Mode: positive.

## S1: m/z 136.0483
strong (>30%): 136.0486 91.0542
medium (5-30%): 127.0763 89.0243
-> Composition C4H7N3NaO+; not identified further. This ion alone may not settle the call. Observed at 3.2 min.
